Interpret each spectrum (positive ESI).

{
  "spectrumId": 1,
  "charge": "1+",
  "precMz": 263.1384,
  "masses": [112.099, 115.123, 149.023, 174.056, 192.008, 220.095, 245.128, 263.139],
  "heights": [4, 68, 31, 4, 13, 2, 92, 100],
  "assignment": ["", "C6H15N2+", "C8H5O3+", "", "", "", "C14H17N2O2+ (H2O lost)", "precursor"]
}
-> Tentatively 2-(4-ethylpiperazine-1-carbonyl)benzoic acid, CCN1CCN(C(=O)c2ccccc2C(=O)O)CC1 (C14H18N2O3, [M+H]+). Observed at 74 s.
Possible structures for C14H18N2O3 [M+H]+ (probability): 0.57 2-(4-ethylpiperazine-1-carbonyl)benzoic acid, CCN1CCN(C(=O)c2ccccc2C(=O)O)CC1 | 0.43 none of these

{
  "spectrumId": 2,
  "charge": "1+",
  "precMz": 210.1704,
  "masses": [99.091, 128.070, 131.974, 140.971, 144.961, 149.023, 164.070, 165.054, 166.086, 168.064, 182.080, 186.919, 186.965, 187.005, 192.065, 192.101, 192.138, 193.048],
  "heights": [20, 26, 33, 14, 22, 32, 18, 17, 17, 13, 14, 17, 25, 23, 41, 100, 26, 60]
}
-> By mass alone: 99.091 C5H11N2+. No formula scored well. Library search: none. Observed at 86 s.

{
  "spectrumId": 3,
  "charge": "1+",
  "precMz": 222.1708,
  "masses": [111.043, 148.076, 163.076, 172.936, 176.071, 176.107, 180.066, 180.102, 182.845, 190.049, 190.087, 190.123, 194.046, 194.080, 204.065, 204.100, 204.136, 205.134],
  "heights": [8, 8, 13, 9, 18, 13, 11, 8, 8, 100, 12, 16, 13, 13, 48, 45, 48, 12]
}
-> No formula scored well. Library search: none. Observed at 134 s.

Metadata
Source given for the study: environmental samples
Acquired on: LTQ Orbitrap Elite
This injection: material: aerosol; method: LC-MS/MS positive mode, LTQ Orbitrap Elite; setting: coastal air; site: Border Field; latitude and longitude as deposited: 32.54 N, 117.12 W
Title: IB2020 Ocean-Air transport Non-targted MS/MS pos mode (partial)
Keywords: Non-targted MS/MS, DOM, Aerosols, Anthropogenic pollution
